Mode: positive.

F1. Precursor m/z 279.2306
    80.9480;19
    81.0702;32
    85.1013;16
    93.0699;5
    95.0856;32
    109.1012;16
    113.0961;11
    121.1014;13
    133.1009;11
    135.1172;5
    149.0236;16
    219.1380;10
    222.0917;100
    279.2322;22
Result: Ion formula probably C18H31O2+. Retention time: 8.9 min.

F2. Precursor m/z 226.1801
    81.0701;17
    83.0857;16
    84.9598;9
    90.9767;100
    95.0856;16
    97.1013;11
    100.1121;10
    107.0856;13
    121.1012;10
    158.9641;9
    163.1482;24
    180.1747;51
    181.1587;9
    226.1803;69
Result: Ion formula probably C13H24NO2+. Retention time: 9.1 min.
Peak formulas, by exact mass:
81.0701 C6H9+ (loss of C7H15NO2)
83.0857 C6H11+ (loss of C7H13NO2)
95.0856 C7H11+ (loss of C6H13NO2)
97.1013 C7H13+ (loss of C6H11NO2)
100.1121 C6H14N+ (loss of C7H10O2)
107.0856 C8H11+ (loss of C5H13NO2)
121.1012 C9H13+ (loss of C4H11NO2)
163.1482 C12H19+ (loss of CH5NO2)
180.1747 C12H22N+ (loss of CH2O2)
181.1587 C12H21O+ (loss of CH3NO)
226.1803 C13H24NO2+ (precursor)

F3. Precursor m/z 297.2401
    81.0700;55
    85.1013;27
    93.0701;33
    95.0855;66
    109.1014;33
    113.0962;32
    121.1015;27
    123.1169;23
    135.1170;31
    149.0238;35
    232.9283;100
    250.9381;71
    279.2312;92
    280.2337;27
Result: Ion formula C18H33O3+; adduct and structure open. Retention time: 8.9 min.
Peak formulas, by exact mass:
81.0700 C6H9+
85.1013 C6H13+
93.0701 C7H9+
95.0855 C7H11+
109.1014 C8H13+ (loss of C10H20O3)
113.0962 C7H13O+ (loss of C11H20O2)
121.1015 C9H13+ (loss of C9H20O3)
123.1169 C9H15+ (loss of C9H18O3)
135.1170 C10H15+ (loss of C8H18O3)
279.2312 C18H31O2+ (loss of H2O)

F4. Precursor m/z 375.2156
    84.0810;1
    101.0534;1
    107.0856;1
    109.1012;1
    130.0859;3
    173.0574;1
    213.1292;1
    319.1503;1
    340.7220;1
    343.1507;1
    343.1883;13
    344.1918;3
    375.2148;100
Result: Precursor loses CH4O to 343.1883. Small ions: 109.1012 C8H13+, 84.0810 C5H10N+. Retention time: 9.2 min.

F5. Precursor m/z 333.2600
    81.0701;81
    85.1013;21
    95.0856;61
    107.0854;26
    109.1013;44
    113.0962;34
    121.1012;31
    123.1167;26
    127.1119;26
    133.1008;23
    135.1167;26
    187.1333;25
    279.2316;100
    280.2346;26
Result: Small ions: 135.1167 C10H15+, 133.1008 C10H13+, 123.1167 C9H15+, 121.1012 C9H13+, 109.1013 C8H13+, 107.0854 C8H11+, 95.0856 C7H11+, 85.1013 C6H13+, 81.0701 C6H9+. Retention time: 8.9 min.

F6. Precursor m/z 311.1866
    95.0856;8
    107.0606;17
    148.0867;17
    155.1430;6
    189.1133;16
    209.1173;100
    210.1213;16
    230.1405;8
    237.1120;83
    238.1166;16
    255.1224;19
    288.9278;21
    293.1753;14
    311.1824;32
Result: Ion formula probably C17H27O5+. Retention time: 9.3 min.
Peak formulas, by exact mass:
95.0856 C7H11+
155.1430 C10H19O+ (loss of C7H8O4)
189.1133 C9H17O4+ (loss of C8H10O)
209.1173 C12H17O3+ (loss of C5H10O2)
237.1120 C13H17O4+ (loss of C4H10O)
255.1224 C13H19O5+ (loss of C4H8)
293.1753 C17H25O4+ (loss of H2O)
311.1824 C17H27O5+ (precursor)

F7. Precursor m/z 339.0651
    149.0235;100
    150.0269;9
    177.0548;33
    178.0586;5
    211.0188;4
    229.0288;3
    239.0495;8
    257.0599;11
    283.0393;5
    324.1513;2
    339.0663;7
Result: Reads as calcium adduct ion (CaC16H15N2O4+). Retention time: 8.9 min.

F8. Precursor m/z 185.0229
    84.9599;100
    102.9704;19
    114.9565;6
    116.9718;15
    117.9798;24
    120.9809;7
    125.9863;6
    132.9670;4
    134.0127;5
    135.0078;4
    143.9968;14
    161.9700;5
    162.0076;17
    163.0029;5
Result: Reads as inorganic or metal-containing ion. Retention time: 9.0 min.

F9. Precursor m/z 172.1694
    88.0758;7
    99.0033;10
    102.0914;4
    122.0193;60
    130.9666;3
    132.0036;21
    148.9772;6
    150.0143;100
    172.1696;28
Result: Ion formula C10H22NO+; adduct and structure open. Much of the strong signal is not assigned to this ion. Retention time: 9.0 min.

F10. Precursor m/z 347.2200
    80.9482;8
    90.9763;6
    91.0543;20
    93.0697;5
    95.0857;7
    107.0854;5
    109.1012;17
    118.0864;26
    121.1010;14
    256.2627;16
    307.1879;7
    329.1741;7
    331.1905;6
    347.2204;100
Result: Ion formula probably C21H31O4+. This scan alone may not settle the call. Retention time: 9.3 min.

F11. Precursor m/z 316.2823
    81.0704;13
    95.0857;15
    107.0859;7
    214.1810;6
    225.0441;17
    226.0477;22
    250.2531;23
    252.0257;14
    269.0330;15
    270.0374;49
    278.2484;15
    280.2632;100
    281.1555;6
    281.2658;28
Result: Ion formula C18H38NO3+; adduct and structure open. This scan alone may not settle the call. Retention time: 8.9 min.

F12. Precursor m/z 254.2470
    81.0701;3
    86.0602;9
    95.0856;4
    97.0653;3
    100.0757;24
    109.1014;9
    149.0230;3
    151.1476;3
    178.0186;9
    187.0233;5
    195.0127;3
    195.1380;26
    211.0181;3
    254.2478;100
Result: Ion formula C16H32NO+; adduct and structure open. Possibly formed in the source. Retention time: 8.9 min.
Peak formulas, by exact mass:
81.0701 C6H9+ (loss of C10H23NO)
86.0602 C4H8NO+ (loss of C12H24)
95.0856 C7H11+ (loss of C9H21NO)
97.0653 C6H9O+ (loss of C10H23N)
100.0757 C5H10NO+ (loss of C11H22)
109.1014 C8H13+ (loss of C8H19NO)
151.1476 C11H19+ (loss of C5H13NO)
254.2478 C16H32NO+ (precursor)

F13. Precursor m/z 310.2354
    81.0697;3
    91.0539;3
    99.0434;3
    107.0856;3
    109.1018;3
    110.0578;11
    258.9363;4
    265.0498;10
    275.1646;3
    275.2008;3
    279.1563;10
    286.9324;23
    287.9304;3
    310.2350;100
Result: Ion formula probably C16H33NNaO3+. This scan alone may not settle the call. Retention time: 9.0 min.

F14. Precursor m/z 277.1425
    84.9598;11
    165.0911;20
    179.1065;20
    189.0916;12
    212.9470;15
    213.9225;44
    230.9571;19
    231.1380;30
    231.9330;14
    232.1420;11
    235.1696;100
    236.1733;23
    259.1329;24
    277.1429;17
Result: Ion formula probably C16H21O4+. Much of the strong signal is not assigned to this ion. Retention time: 9.1 min.

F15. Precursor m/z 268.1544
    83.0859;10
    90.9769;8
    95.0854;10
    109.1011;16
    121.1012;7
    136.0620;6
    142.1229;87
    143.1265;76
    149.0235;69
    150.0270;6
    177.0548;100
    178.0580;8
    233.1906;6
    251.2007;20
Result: Ion formula probably C14H22NO4+. Much of the strong signal is not assigned to this ion. Retention time: 8.9 min.

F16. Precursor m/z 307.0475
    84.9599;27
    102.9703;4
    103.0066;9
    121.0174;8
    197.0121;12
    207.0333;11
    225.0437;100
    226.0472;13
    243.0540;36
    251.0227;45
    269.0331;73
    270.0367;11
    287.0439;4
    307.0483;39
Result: Reads as metal adduct ion. Retention time: 9.0 min.

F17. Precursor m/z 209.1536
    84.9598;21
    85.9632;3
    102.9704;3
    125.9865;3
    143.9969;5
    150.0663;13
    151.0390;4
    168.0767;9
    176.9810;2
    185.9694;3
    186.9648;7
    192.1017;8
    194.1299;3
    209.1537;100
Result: Ion formula C13H21O2+; adduct and structure open. This scan alone may not settle the call. Retention time: 9.0 min.

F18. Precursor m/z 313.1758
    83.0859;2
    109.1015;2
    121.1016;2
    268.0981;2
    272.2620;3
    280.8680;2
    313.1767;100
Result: Ion formula probably C18H26NaO3+. This scan alone may not settle the call. Retention time: 9.1 min.

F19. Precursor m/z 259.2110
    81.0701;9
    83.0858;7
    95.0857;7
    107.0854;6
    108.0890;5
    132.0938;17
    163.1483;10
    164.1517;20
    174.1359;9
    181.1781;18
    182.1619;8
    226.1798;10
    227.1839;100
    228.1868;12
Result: Small ions: 83.0858 C6H11+. Retention time: 9.1 min.

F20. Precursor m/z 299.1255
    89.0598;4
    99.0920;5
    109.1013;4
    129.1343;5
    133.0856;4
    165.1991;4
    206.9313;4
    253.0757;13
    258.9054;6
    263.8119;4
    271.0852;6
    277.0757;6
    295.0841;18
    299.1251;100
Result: Ion formula probably C16H20NaO4+. Another ion of the same compound would help confirm this. Retention time: 9.1 min.

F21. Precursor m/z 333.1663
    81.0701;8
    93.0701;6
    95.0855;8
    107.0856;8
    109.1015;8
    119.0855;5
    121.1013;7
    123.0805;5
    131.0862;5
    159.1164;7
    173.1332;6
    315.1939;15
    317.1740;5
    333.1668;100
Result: Ion formula probably C17H26NaO5+. Retention time: 9.3 min.
Peak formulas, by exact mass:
81.0701 C6H9+
93.0701 C7H9+
95.0855 C7H11+
107.0856 C8H11+
109.1015 C8H13+
119.0855 C9H11+
121.1013 C9H13+
123.0805 C8H11O+
131.0862 C10H11+
159.1164 C12H15+ (loss of C5H11NaO5)
173.1332 C13H17+ (loss of C4H9NaO5)
333.1668 C17H26NaO5+ (precursor)

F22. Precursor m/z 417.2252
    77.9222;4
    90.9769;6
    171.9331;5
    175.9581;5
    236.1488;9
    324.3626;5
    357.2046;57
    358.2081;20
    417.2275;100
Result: Ion formula probably C22H34NaO6+. This scan alone may not settle the call. Retention time: 9.2 min.
Peak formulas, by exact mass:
357.2046 C20H30NaO4+ (loss of C2H4O2)
417.2275 C22H34NaO6+ (precursor)

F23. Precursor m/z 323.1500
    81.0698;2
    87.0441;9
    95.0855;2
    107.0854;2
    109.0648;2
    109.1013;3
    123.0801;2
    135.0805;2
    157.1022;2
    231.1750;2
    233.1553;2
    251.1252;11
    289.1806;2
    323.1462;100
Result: Small ions: 157.1022 C12H13+, 109.1013 C8H13+, 107.0854 C8H11+, 95.0855 C7H11+, 87.0441 C4H7O2+, 81.0698 C6H9+. Retention time: 9.2 min.

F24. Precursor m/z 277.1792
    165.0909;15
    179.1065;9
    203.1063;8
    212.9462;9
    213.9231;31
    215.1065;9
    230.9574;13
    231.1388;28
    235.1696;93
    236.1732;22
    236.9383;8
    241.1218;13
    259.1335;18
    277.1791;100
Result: C17H25O3+; most likely C17H24O3 as [M+H]+. No structure assigned. Retention time: 9.1 min.
Peak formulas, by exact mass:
165.0909 C10H13O2+ (loss of C7H12O)
179.1065 C11H15O2+ (loss of C6H10O)
203.1063 C13H15O2+ (loss of C4H10O)
215.1065 C14H15O2+ (loss of C3H10O)
231.1388 C15H19O2+ (loss of C2H6O)
235.1696 C15H23O2+ (loss of C2H2O)
277.1791 C17H25O3+ (precursor)

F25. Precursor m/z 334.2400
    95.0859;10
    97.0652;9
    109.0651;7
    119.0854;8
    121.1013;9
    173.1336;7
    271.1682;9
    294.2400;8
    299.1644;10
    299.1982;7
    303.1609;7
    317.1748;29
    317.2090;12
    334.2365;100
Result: Small ions: 173.1336 C13H17+, 121.1013 C9H13+, 119.0854 C9H11+, 97.0652 C6H9O+, 95.0859 C7H11+. Retention time: 9.1 min.

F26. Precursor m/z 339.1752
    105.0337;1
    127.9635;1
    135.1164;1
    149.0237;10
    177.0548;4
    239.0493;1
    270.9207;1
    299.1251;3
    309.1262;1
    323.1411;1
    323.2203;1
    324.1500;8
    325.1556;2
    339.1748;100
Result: Small ions: 135.1164 C10H15+. Retention time: 9.0 min.

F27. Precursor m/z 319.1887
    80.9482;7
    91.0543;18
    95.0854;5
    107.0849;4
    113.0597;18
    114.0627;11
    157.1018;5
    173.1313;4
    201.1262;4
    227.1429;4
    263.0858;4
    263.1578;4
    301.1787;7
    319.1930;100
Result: Ion formula probably C19H27O4+. This scan alone may not settle the call. Retention time: 9.2 min.
Peak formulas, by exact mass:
91.0543 C7H7+
95.0854 C7H11+
107.0849 C8H11+
113.0597 C6H9O2+
157.1018 C12H13+ (loss of C7H14O4)
201.1262 C14H17O+ (loss of C5H10O3)
227.1429 C16H19O+ (loss of C3H8O3)
301.1787 C19H25O3+ (loss of H2O)
319.1930 C19H27O4+ (precursor)
Candidates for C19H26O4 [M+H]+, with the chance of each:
CC12CCC3C(CCC4=C(O)C(=O)CCC43C)C1CCC(=O)O2 12%
CC12CCC3C(CCC4=C(O)C(=O)CCC43C)C1CC(=O)OC2 9%
CC12CCC3(O)C(CCC4=C(O)C(=O)CCC43C)C1CCC2=O 8%
CC12CCC3C(CC(=O)C4(O)CC(=O)CCC34C)C1CCC2=O 6%
CC1CCC2C(C)CC3C4C(C)(C)OC(=O)C4(C)C(=O)C23C1=O 4%
something else 61%

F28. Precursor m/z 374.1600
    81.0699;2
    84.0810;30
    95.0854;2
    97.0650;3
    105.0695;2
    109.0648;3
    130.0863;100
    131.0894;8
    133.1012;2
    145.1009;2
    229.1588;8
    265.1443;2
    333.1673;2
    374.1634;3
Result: Candidate ion formulas, none certain: C20H24NO6+ (score 0.70, explains 72%). Assuming C20H24NO6+: main product ions: 229.1588 C16H21O+, 130.0863 C6H12NO2+, 84.0810 C5H10N+. Retention time: 9.1 min.

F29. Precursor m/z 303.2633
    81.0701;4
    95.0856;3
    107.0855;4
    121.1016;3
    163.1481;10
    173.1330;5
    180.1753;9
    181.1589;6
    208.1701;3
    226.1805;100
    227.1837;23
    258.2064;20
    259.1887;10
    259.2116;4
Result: [M+NH4]+ of C16H31NO3; a weak lead is Gly-C14:0, CCCCCCCCCCCCCC(=O)NCC(=O)O or something close to it. Retention time: 9.1 min.
Peak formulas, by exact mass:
81.0701 C6H9+
107.0855 C8H11+ (loss of C8H24N2O3)
163.1481 C12H19+ (loss of C4H16N2O3)
226.1805 C13H24NO2+ (loss of C3H11NO)
258.2064 C14H28NO3+ (loss of C2H7N)
Candidates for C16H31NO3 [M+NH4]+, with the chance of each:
Gly-C14:0, CCCCCCCCCCCCCC(=O)NCC(=O)O 9%
CC(C)NC(=O)CCCCCCCCCCCC(=O)O (in silico) 3%
something else 88%

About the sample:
Source given for the study: environmental samples
Instrument: Q Exactive
Preparation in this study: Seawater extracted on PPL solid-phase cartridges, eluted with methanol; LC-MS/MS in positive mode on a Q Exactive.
Extract: PPL solid-phase extraction
Material: seawater dissolved organic matter
Method: positive mode
Data set: Marine DOM Hawaii K-Bay Survey
MassIVE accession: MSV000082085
